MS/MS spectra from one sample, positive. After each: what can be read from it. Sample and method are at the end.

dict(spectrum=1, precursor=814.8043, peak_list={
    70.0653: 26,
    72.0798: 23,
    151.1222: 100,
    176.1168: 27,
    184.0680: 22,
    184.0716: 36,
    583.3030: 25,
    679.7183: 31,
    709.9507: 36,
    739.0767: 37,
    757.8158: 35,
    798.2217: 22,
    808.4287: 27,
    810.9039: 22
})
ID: No annotation. The spectrum may be mixed. It comes off at 6.6 min. CE 15.

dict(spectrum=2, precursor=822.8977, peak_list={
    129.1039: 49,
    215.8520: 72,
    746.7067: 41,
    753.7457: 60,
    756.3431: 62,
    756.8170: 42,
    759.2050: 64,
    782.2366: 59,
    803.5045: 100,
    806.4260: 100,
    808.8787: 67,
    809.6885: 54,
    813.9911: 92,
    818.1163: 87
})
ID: Unknown. The spectrum may be mixed. It comes off at 6.9 min. CE 15.

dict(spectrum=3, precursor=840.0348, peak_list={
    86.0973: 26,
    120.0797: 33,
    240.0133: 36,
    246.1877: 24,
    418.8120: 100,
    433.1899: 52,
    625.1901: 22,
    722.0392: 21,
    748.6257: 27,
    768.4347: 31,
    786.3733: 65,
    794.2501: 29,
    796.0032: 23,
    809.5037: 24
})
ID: No annotation. The spectrum may be mixed. It comes off at 6.6 min. CE 15.

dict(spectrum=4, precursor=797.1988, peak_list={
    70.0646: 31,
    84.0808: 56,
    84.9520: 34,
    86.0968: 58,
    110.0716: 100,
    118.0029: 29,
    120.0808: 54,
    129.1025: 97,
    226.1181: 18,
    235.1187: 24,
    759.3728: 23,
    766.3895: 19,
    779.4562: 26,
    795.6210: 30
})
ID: No annotation. The spectrum may be mixed. It comes off at 6.3 min. CE 15.

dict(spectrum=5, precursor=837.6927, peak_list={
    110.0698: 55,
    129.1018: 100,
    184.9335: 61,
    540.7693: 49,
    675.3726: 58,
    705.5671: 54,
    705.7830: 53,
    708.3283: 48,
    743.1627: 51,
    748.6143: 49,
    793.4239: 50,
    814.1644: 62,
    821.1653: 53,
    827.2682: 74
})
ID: Likely multiply charged ion. Another ion of the same compound would help confirm this. (p = 0.90) The spectrum may be mixed. It comes off at 6.5 min. CE 15.

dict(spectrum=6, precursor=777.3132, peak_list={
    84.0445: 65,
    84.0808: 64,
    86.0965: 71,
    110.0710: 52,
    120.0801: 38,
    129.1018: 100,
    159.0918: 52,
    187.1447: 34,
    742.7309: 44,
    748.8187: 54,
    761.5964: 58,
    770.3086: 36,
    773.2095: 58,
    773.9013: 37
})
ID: No annotation. The spectrum may be mixed. It comes off at 6.7 min. CE 15.

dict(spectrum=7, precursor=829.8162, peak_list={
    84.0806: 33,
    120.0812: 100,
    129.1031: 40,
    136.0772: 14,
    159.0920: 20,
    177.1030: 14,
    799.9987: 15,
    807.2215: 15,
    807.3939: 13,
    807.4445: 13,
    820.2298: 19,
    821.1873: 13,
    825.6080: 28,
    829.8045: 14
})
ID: Not annotated. The spectrum may be mixed. It comes off at 6.1 min. CE 15.

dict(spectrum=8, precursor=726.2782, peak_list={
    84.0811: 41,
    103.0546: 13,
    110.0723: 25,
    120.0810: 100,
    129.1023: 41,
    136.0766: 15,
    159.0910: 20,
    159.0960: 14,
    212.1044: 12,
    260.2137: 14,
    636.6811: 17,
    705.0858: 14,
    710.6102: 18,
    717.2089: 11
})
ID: Unknown. The spectrum may be mixed. It comes off at 6.1 min. CE 15.

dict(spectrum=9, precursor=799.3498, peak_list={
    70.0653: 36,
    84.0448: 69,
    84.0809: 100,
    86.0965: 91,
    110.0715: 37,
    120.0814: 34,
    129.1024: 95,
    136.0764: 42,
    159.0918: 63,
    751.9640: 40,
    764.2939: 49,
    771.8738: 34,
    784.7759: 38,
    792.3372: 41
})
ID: Not annotated. The spectrum may be mixed. It comes off at 6.7 min. CE 15.

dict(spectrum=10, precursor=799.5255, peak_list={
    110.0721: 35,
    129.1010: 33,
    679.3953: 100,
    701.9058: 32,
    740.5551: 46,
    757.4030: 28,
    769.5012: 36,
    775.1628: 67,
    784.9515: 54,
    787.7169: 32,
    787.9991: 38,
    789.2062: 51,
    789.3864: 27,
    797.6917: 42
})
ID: No confident match or formula. The spectrum may be mixed. It comes off at 6.9 min. CE 15.

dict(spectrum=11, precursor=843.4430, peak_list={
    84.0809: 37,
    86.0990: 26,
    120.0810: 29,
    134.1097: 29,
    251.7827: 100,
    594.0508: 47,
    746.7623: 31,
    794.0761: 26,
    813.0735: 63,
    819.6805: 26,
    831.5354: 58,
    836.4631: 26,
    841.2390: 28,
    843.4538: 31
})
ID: No annotation. The spectrum may be mixed. It comes off at 7.0 min. CE 15.

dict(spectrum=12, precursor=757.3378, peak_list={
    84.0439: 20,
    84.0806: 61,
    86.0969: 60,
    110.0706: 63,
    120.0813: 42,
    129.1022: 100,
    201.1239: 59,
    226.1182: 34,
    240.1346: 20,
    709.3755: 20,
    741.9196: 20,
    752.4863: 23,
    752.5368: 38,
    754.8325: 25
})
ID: Unassigned. The spectrum may be mixed. It comes off at 6.3 min. CE 15.

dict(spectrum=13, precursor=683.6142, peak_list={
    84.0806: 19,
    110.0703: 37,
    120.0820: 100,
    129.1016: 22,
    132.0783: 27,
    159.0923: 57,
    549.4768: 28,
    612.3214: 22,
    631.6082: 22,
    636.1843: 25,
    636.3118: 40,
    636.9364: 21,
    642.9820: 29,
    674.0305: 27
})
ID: Not annotated. The spectrum may be mixed. It comes off at 6.1 min. CE 15.

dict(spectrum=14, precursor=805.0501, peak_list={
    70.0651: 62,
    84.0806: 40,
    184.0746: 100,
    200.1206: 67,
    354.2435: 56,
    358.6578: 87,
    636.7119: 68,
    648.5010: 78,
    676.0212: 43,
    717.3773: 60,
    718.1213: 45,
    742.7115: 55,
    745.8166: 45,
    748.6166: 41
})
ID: Unassigned. The spectrum may be mixed. It comes off at 6.6 min. CE 15.

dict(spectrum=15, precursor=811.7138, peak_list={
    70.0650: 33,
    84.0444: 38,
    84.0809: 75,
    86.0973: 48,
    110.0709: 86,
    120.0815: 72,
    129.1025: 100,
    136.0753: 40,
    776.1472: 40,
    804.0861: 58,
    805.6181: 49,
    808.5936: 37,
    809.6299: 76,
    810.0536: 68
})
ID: Not annotated. The spectrum may be mixed. It comes off at 6.3 min. CE 15.

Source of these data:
Acquired on: Waters SYNAPT G2-S
